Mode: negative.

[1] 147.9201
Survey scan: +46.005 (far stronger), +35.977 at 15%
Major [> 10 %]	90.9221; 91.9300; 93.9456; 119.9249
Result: Likely inorganic or metal-containing ion. Confidence 0.80. RT = 1.4 min Collision energy 21.5.

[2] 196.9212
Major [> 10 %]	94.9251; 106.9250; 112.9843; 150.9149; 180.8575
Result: Likely inorganic or metal-containing ion. A better scan would help confirm this. Confidence 0.78. RT = 1.4 min Collision energy 21.5.

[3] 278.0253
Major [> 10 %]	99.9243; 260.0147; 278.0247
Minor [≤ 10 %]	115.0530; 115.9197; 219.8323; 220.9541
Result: Likely inorganic or metal-containing ion. Confidence 0.80. The spectrum may be mixed. RT = 1.4 min Collision energy 21.5.

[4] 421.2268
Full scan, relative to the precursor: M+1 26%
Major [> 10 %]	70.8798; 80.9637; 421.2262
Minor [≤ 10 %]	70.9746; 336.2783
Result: Tentative composition C20H37O7S-. RT = 1.4 min Collision energy 21.5.

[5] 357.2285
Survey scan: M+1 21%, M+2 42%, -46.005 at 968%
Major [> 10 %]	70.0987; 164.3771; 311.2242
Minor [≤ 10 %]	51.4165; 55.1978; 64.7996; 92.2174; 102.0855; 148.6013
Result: Composition C19H33O6-; not identified further. A better scan would help confirm this. Some main peaks are unassigned, so the spectrum may be mixed. RT = 1.4 min Collision energy 21.5.

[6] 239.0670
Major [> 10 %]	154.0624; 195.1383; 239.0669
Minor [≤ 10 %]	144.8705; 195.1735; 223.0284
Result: Composition C10H11N2O5-; not identified further. A better scan would help confirm this. The spectrum may be mixed. RT = 1.4 min Collision energy 21.5.

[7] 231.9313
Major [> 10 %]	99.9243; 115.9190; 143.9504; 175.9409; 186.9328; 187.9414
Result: Likely inorganic or metal-containing ion. Confidence 0.80. RT = 1.4 min Collision energy 21.5.

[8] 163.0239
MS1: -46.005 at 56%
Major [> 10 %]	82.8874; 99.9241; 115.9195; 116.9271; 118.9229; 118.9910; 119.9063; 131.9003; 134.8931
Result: Likely inorganic or metal-containing ion. Confidence 0.80. RT = 1.4 min Collision energy 21.5.

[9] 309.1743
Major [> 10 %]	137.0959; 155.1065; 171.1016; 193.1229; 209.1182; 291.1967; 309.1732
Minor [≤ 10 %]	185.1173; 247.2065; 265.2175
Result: Tentative composition C14H29O5S-. The call may need more than this one scan. The spectrum may be mixed. RT = 1.4 min Collision energy 21.5.

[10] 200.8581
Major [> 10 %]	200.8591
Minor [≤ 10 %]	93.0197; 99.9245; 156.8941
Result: Likely inorganic or metal-containing ion. A better scan would help confirm this. Confidence 0.78. The spectrum may be mixed. RT = 1.4 min Collision energy 21.5.

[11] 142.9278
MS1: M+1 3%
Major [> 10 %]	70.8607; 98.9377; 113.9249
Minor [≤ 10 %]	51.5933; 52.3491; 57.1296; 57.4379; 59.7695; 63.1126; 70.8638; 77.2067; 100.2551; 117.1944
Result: Likely inorganic or metal-containing ion. A better scan would help confirm this. Confidence 0.78. RT = 1.4 min Collision energy 21.5.

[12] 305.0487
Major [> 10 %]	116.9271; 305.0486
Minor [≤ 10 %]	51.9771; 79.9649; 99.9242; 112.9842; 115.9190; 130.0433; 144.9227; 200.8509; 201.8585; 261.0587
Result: Likely inorganic or metal-containing ion. Confidence 0.80. RT = 1.4 min Collision energy 21.5.

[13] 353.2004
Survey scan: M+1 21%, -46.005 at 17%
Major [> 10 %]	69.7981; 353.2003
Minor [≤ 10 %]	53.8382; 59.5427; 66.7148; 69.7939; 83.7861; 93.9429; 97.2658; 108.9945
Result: Tentative composition C16H33O6S-. This ion alone may not settle the call. RT = 1.4 min Collision energy 21.5.

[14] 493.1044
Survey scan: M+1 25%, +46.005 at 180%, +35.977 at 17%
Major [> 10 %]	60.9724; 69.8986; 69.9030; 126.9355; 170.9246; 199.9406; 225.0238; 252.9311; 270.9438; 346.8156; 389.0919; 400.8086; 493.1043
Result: Likely inorganic or metal-containing ion. Confidence 0.65. RT = 1.4 min Collision energy 21.5.

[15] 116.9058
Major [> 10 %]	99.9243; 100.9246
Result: Likely inorganic or metal-containing ion. A better scan would help confirm this. Confidence 0.78. The spectrum may be mixed. RT = 1.5 min Collision energy 21.5.

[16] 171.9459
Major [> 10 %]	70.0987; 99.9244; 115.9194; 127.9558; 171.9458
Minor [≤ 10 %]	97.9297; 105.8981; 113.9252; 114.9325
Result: Likely inorganic or metal-containing ion. Confidence 0.80. RT = 1.5 min Collision energy 21.5.

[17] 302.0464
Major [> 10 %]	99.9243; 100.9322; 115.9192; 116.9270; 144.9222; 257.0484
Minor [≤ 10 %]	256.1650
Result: Likely inorganic or metal-containing ion. Confidence 0.80. RT = 1.5 min Collision energy 21.5.

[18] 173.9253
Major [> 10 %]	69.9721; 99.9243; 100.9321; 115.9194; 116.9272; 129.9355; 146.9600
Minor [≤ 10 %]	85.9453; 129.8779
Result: Likely inorganic or metal-containing ion. Confidence 0.80. RT = 1.5 min Collision energy 21.5.

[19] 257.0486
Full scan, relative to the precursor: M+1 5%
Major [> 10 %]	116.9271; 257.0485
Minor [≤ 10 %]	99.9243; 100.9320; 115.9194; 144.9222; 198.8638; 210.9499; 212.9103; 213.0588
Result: Likely inorganic or metal-containing ion. Confidence 0.80. RT = 1.5 min Collision energy 21.5.

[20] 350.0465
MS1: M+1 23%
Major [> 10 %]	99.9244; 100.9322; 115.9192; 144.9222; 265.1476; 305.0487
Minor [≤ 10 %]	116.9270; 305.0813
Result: Likely inorganic or metal-containing ion. Confidence 0.80. RT = 1.5 min Collision energy 21.5.

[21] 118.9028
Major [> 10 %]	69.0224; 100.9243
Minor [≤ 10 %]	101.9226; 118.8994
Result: Likely inorganic or metal-containing ion. A better scan would help confirm this. Confidence 0.78. The spectrum may be mixed. RT = 1.5 min Collision energy 21.5.

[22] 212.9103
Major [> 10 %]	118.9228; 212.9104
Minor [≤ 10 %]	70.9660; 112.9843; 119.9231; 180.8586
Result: Likely inorganic or metal-containing ion. Confidence 0.80. RT = 1.5 min Collision energy 21.5.

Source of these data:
Species: Solanum lycopersicum
Instrument: Thermo Q Exactive Plus Orbitrap
Material: roots
Method: C30 reversed phase, negative mode
Extract: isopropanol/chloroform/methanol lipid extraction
Strain: Moneymaker
Treatment: hypoxia (48 h waterlogging)
This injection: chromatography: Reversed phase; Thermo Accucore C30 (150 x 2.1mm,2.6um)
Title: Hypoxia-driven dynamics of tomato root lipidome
